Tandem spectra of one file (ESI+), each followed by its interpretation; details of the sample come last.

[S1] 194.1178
data = [(58.0657, 157, "C3H8N+"), (102.1045, 13), (107.0493, 29, "C7H7O+"), (135.0441, 657, "C8H7O2+"), (170.9147, 17), (188.9248, 68), (194.1176, 999, "precursor")]
-> Tentatively (4-carboxyphenyl)methyl-trimethylazanium, C[N+](C)(C)Cc1ccc(C(=O)O)cc1 (C11H16NO2, [M]+). Confidence 0.57. Elutes at 0.1 min.
Ranked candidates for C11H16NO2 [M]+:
0.57 (4-carboxyphenyl)methyl-trimethylazanium, C[N+](C)(C)Cc1ccc(C(=O)O)cc1
0.06 (3-carboxyphenyl)methyl-trimethylazanium, C[N+](C)(C)Cc1cccc(C(=O)O)c1
0.37 none of these

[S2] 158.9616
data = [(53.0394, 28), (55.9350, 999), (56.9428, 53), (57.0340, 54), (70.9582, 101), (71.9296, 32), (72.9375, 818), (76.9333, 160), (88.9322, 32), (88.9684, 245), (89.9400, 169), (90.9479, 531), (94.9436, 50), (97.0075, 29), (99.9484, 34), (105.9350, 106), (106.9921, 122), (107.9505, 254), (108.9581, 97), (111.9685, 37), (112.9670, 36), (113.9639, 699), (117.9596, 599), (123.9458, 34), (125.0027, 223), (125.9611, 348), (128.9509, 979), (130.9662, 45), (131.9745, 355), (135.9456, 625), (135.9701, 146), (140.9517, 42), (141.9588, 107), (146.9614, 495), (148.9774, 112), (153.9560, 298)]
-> Reads as inorganic or metal-containing ion. Confidence 0.80. Elutes at 0.1 min.

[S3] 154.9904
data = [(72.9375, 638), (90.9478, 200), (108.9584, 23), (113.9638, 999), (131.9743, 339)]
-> Reads as inorganic or metal-containing ion. Confidence 0.80. Elutes at 0.1 min.

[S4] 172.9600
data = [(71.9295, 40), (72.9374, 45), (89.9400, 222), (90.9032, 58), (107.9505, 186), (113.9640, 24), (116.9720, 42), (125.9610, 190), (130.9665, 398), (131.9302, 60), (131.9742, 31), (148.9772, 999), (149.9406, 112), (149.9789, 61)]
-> Reads as inorganic or metal-containing ion. Confidence 0.80. Elutes at 0.2 min.

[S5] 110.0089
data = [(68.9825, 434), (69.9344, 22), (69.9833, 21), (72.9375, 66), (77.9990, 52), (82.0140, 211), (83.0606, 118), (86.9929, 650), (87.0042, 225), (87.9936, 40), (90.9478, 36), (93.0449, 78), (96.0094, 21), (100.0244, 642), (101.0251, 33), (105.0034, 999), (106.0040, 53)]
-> Reads as magnesium adduct ion (MgC3H4NO2+). Confidence 0.97. Elutes at 0.2 min.

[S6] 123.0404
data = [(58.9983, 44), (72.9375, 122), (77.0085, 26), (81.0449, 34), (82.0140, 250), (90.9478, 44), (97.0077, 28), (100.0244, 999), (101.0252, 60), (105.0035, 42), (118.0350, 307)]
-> Reads as magnesium adduct ion (MgC4H7N2O+). Confidence 0.89. Elutes at 0.2 min.

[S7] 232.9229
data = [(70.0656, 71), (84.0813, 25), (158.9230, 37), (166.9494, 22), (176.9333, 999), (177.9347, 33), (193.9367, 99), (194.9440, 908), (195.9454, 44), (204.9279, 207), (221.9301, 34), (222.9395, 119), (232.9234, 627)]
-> Reads as inorganic or metal-containing ion. Confidence 0.80. Elutes at 0.2 min.

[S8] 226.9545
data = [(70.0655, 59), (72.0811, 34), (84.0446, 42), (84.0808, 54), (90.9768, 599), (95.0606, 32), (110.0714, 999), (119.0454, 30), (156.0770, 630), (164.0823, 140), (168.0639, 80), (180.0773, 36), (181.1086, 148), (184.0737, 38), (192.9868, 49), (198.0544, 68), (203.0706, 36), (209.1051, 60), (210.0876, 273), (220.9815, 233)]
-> Reads as inorganic or metal-containing ion. A better scan would help confirm this. Confidence 0.78. Elutes at 0.2 min.

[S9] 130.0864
data = [(84.0446, 272, "C4H6NO+"), (84.0810, 999, "C5H10N+"), (85.0842, 27), (130.0863, 335, "precursor")]
-> Tentatively Pipecolic acid, O=C(O)C1CCCCN1 (C6H11NO2, [M+H]+). Confidence 0.70. Elutes at 0.2 min.
Ranked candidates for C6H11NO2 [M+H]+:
0.70 Pipecolic acid, O=C(O)C1CCCCN1
0.30 none of these

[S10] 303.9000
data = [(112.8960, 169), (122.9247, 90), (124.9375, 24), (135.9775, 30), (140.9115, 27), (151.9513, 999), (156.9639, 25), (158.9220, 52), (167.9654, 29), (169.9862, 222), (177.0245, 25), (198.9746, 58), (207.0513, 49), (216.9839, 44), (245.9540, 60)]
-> Reads as inorganic or metal-containing ion. Confidence 0.80. Elutes at 0.2 min.

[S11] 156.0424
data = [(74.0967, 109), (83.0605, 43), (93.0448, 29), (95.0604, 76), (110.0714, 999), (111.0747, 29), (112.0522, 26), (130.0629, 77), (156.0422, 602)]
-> Reads as inorganic or metal-containing ion. A better scan would help confirm this. Confidence 0.78. Elutes at 0.2 min.

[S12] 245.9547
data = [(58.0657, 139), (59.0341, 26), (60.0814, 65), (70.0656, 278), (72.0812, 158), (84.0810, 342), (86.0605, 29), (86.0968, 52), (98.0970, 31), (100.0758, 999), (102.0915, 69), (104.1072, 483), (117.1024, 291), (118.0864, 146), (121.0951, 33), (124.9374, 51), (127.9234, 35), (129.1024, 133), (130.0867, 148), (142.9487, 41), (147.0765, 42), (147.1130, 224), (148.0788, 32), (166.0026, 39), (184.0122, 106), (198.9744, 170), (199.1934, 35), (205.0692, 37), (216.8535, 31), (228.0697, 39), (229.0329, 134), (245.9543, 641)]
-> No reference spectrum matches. No formula scored well. Elutes at 0.3 min.

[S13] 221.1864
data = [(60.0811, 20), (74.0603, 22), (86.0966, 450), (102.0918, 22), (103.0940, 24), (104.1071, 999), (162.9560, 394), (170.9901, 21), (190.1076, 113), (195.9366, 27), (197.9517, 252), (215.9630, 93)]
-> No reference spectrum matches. No formula scored well. Fragments with one fitting formula: 104.1071 C5H14NO+, 86.0966 C5H12N+. Elutes at 0.3 min.

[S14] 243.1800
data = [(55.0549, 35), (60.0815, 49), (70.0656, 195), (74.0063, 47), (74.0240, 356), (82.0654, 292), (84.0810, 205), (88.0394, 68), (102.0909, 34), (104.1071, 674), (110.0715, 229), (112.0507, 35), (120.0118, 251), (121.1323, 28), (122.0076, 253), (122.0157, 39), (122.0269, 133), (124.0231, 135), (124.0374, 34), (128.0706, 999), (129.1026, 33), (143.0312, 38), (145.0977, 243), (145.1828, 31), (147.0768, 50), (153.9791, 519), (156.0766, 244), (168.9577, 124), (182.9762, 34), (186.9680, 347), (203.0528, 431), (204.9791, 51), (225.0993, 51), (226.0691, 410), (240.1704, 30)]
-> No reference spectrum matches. No formula scored well. Fragments with one fitting formula: 156.0766 C6H10N3O2+, 128.0706 C6H10NO2+, 110.0715 C5H8N3+, 104.1071 C5H14NO+, 88.0394 C3H6NO2+, 84.0810 C5H10N+, 82.0654 C5H8N+, 74.0240 C2H4NO2+, 70.0656 C4H8N+. Elutes at 0.3 min.

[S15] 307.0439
data = [(172.9379, 24), (175.0019, 999, "C5H4KN4O+"), (187.9571, 85), (194.9198, 113), (307.0437, 913, "precursor")]
-> Tentatively Inosine, O=c1nc[nH]c2c1ncn2C1OC(CO)C(O)C1O (C10H12N4O5, [M+K]+). This ion alone may not settle the call. Confidence 0.66. Elutes at 0.3 min.

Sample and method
Organism: Mus musculus
Instrument: Q Exactive
Preparation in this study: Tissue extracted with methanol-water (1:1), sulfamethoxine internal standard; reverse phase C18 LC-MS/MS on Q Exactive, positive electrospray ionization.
Run details: sex: female; method: C18 reverse phase, positive ESI, Q Exactive; extract: methanol-water (1:1); material: kidney
Study: ABX 3D Mouse Plates 17-21
